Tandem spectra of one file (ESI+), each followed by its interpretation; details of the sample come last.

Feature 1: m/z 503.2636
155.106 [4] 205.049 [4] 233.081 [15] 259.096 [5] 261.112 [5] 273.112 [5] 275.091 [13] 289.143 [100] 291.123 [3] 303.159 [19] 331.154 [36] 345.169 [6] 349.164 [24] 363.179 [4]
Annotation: Formula candidates: C22H40N4O7P+ (98% of fragment height). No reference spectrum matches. It comes off at 6.6 min.

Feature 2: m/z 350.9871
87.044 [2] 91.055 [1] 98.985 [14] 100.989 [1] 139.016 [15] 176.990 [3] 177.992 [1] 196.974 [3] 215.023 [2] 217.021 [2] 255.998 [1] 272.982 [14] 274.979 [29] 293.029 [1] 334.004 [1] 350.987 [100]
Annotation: Tentative composition C9H18Cl3NaO4P+. What was isolated is the M+2 isotope of that ion. It comes off at 6.2 min.

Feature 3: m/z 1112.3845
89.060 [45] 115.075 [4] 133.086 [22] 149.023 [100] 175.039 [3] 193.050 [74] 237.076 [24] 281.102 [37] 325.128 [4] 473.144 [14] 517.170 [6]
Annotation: By mass alone: 133.086 C6H13O3+, 89.060 C4H9O2+. Commonly read as 133.086 (polyethylene glycol unit), 89.060 (polyethylene glycol unit), though other structures fit. Formula: undetermined. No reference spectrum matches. It comes off at 6.3 min.

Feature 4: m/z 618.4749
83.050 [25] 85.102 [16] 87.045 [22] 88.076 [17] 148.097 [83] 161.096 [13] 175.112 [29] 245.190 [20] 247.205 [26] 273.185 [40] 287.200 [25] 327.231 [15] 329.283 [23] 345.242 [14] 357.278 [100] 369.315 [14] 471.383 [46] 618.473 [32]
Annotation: By mass alone: 148.097 C6H14NO3+, 88.076 C4H10NO+, 87.045 C4H7O2+, 85.102 C6H13+, 83.050 C5H7O+. Formula: undetermined. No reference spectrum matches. It comes off at 6.7 min.

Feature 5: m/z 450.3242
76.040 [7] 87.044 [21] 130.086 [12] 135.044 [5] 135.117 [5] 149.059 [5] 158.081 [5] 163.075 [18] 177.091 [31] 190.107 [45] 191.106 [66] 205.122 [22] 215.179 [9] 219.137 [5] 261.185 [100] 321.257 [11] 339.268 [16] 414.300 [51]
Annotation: [M+H]+ of C26H43NO5; a weak lead is glycodeoxycholic acid, CC(CCC(=O)NCC(=O)O)C1CCC2C3CCC4CC(O)CCC4(C)C3CC(O)C12C or something close to it. (p = 0.63). It comes off at 6.1 min.
Fragment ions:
76.040 C2H6NO2+
87.044 C4H7O2+
130.086 C6H12NO2+
135.044 C8H7O2+
135.117 C10H15+
149.059 C9H9O2+
158.081 C7H12NO3+
163.075 C10H11O2+
177.091 C11H13O2+
190.107 C8H16NO4+
191.106 C12H15O2+
205.122 C13H17O2+
215.179 C16H23+
219.137 C14H19O2+
261.185 C17H25O2+
321.257 C24H33+
339.268 C24H35O+
414.300 C26H40NO3+ loss of 2 H2O

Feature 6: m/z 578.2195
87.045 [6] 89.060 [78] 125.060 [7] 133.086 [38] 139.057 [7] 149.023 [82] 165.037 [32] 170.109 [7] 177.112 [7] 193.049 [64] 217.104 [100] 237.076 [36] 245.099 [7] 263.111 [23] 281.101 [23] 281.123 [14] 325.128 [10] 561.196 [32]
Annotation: Losses from the precursor: NH3 to 561.196. By mass alone: 133.086 C6H13O3+, 125.060 C7H9O2+, 89.060 C4H9O2+, 87.045 C4H7O2+. Commonly read as 133.086 (polyethylene glycol unit), 89.060 (polyethylene glycol unit), though other structures fit. Formula candidates: C24H40N3O9S2+ (100% of fragment height). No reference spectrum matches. It comes off at 6.2 min.

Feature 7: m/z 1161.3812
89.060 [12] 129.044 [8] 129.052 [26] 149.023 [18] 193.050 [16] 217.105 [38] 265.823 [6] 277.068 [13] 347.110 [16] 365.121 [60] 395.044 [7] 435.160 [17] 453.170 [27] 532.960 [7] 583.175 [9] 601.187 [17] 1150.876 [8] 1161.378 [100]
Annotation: Likely formula C56H66O25 ([M+Na]+, ion C56H66NaO25+). Another ion of the same compound would help confirm this. (p = 0.82). It comes off at 6.3 min.
Fragment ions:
89.060 C4H9O2+
129.052 C4H10NaO3+
149.023 C8H5O3+
193.050 C10H9O4+
217.105 C8H18NaO5+
347.110 C16H20NaO7+
365.121 C16H22NaO8+
395.044 C11H16NaO14+
435.160 C29H23O4+
1161.378 C56H66NaO25+ precursor

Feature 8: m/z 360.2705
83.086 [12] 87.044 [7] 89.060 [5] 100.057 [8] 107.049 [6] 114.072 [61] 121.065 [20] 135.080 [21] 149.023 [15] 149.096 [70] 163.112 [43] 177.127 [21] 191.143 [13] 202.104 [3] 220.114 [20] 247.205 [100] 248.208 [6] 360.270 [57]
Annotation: By mass alone: 135.080 C9H11O+, 121.065 C8H9O+, 107.049 C7H7O+, 87.044 C4H7O2+, 83.086 C6H11+. Formula: undetermined. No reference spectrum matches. It comes off at 6.6 min.

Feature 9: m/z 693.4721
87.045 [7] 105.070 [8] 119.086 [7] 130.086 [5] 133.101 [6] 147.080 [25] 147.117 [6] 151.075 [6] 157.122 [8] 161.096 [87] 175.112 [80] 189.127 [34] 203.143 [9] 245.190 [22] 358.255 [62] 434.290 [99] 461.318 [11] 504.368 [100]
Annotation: By mass alone: 147.117 C11H15+, 133.101 C10H13+, 130.086 C6H12NO2+, 119.086 C9H11+, 105.070 C8H9+, 87.045 C4H7O2+. Formula: undetermined. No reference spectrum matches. It comes off at 6.4 min.

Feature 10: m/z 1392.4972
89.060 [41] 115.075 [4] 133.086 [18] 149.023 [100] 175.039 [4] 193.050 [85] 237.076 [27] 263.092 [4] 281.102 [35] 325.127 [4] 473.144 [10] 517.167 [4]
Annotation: By mass alone: 133.086 C6H13O3+, 89.060 C4H9O2+. Commonly read as 133.086 (polyethylene glycol unit), 89.060 (polyethylene glycol unit), though other structures fit. Formula: undetermined. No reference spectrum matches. It comes off at 6.5 min.

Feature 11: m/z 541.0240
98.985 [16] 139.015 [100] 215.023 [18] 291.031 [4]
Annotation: Tentative composition C10H20N6O14P3+. (p = 0.62). It comes off at 6.4 min.
Fragment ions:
98.985 H4O4P+
139.015 C3H8O4P+

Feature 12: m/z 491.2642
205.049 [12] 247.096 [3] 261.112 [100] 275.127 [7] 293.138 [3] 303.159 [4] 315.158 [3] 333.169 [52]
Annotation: Tentative composition C27H39O8+. (p = 0.61). It comes off at 6.6 min.
Fragment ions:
205.049 C11H9O4+
261.112 C15H17O4+
275.127 C16H19O4+
333.169 C19H25O5+

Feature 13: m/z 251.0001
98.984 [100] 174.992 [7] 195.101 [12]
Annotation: Composition C6H14Cl2O4P+; not identified further. It comes off at 6.2 min.

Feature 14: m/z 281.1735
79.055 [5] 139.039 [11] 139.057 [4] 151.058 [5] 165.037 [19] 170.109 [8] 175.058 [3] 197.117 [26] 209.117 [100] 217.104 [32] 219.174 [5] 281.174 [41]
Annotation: Likely formula C16H24O4 ([M+H]+, ion C16H25O4+). This scan alone may not settle the call. (p = 0.73). It comes off at 6.3 min.
Fragment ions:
79.055 C6H7+
139.039 C7H7O3+
197.117 C11H17O3+ loss of C5H8O
209.117 C12H17O3+ loss of C4H8O
219.174 C15H23O+ loss of CH2O3
281.174 C16H25O4+ precursor

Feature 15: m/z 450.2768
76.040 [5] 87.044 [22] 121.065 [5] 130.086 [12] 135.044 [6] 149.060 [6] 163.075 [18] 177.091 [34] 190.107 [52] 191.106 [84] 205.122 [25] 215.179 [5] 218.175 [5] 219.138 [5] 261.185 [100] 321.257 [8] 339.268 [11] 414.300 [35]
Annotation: By mass alone: 87.044 C4H7O2+. Formula candidates: C25H41NO4P+ (93% of fragment height). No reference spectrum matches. It comes off at 6.2 min.

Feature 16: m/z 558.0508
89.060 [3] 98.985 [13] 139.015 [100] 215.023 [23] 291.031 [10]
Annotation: Formula candidates: C14H23N3NaO15P2+ (100% of fragment height). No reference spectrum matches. It comes off at 6.5 min.

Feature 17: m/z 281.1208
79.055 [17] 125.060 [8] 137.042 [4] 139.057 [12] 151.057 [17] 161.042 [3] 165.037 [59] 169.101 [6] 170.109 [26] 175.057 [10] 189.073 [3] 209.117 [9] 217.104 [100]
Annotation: Tentative composition C15H21O3S+. (p = 0.68). It comes off at 6.2 min.
Structure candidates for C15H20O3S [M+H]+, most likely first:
2-(4-hydroxy-2,3-dihydrothiochromen-4-yl)hexanoic acid, CCCCC(C(=O)O)C1(O)CCSc2ccccc21 11%
none of these 89%
Fragment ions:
79.055 C6H7+
125.060 C7H9O2+
137.042 C8H9S+
139.057 C8H11S+
151.057 C9H11S+
165.037 C9H9OS+
169.101 C13H13+
170.109 C13H14+•
175.057 C11H11S+
209.117 C12H17O3+ loss of C3H4S
217.104 C14H17S+ loss of CH2O2 + H2O

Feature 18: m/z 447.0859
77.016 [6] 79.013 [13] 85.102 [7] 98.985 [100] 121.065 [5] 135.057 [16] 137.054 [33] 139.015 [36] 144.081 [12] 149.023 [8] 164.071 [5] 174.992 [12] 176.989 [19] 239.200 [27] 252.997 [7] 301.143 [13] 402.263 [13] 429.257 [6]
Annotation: By mass alone: 144.081 C10H10N+, 121.065 C8H9O+, 85.102 C6H13+. Formula: undetermined. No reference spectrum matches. It comes off at 6.6 min.

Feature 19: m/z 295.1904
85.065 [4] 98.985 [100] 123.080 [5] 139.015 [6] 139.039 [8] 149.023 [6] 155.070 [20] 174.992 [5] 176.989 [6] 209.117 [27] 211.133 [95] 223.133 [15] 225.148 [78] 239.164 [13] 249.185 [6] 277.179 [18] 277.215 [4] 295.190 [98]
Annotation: Likely formula C17H26O4 ([M+H]+, ion C17H27O4+). (p = 0.83). It comes off at 6.3 min.
Fragment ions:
85.065 C5H9O+
123.080 C8H11O+
139.039 C7H7O3+
149.023 C8H5O3+
155.070 C8H11O3+
209.117 C12H17O3+ loss of C5H10O
211.133 C12H19O3+ loss of C5H8O
223.133 C13H19O3+ loss of C4H8O
225.148 C13H21O3+ loss of C4H6O
239.164 C14H23O3+ loss of C3H4O
249.185 C16H25O2+ loss of CH2O2
277.179 C17H25O3+ loss of H2O
295.190 C17H27O4+ precursor

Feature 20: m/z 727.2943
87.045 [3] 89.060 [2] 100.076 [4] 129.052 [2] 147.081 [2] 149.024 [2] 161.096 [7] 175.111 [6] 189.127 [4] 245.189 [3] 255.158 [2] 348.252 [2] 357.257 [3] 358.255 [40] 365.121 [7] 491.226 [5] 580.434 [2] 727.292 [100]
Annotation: By mass alone: 100.076 C5H10NO+, 89.060 C4H9O2+, 87.045 C4H7O2+. Formula: undetermined. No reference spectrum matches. It comes off at 6.7 min.

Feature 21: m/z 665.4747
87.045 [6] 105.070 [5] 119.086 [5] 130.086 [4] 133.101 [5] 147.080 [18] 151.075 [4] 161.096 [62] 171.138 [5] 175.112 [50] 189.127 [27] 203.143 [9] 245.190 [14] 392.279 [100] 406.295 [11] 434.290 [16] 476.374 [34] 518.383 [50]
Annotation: By mass alone: 105.070 C8H9+, 87.045 C4H7O2+. Formula candidates: C37H65N2O8+ (100% of fragment height). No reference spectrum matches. It comes off at 6.4 min.

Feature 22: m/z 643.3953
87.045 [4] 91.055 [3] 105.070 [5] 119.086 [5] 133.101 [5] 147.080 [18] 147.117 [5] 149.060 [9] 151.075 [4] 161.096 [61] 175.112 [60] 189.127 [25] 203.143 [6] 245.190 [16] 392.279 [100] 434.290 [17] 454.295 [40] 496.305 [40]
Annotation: Tentative composition C36H55N2O8+. (p = 0.65). It comes off at 6.1 min.
Fragment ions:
105.070 C8H9+
119.086 C9H11+
133.101 C10H13+
147.080 C10H11O+
147.117 C11H15+
149.060 C9H9O2+
161.096 C11H13O+
175.112 C12H15O+
189.127 C13H17O+
203.143 C14H19O+
245.190 C17H25O+
392.279 C23H38NO4+
434.290 C25H40NO5+
454.295 C28H40NO4+

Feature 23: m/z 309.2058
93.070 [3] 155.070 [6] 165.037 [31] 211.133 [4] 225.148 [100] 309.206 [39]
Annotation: Tentative composition C18H29O4+. (p = 0.65). It comes off at 6.5 min.
Structure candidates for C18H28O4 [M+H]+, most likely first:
ethyl 3-(oxan-2-yloxy)adamantane-1-carboxylate, CCOC(=O)C12CC3CC(CC(OC4CCCCO4)(C3)C1)C2 14%
CCC(C)C(=O)OC(CC)(CC)C1C2CC3OC(=O)C1C3C2 9%
2-[5-(2,4-dimethoxyphenyl)pentoxy]oxane, COc1ccc(CCCCCOC2CCCCO2)c(OC)c1 6%
4-[3-[3-(oxan-2-yloxy)propyl]phenoxy]butan-1-ol, OCCCCOc1cccc(CCCOC2CCCCO2)c1 5%
none of these 66%
Fragment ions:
155.070 C8H11O3+
225.148 C13H21O3+ loss of C5H8O
309.206 C18H29O4+ precursor

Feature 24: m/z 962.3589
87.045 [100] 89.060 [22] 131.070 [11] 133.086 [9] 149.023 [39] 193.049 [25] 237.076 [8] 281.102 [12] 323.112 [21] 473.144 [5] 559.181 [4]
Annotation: By mass alone: 133.086 C6H13O3+, 131.070 C6H11O3+, 89.060 C4H9O2+, 87.045 C4H7O2+. Commonly read as 89.060 (polyethylene glycol unit), though other structures fit. Formula: undetermined. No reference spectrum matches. It comes off at 6.3 min.

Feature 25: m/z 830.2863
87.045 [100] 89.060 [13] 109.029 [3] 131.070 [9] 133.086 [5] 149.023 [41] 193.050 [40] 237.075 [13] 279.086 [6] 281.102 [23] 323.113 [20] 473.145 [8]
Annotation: By mass alone: 131.070 C6H11O3+, 89.060 C4H9O2+, 87.045 C4H7O2+. Formula: undetermined. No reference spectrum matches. It comes off at 6.4 min.

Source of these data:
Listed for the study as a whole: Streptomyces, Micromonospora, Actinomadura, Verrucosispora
MS platform: Q Exactive
Medium: medium A1
Material: bacterial culture crude extract
Time: 7 days
Strain: PTE-011
Method: Q Exactive, C18, positive mode
Extract: ethyl acetate
Study: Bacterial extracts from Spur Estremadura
Tags: Spur Estremadura, Bacteria, Marine bacteria
MassIVE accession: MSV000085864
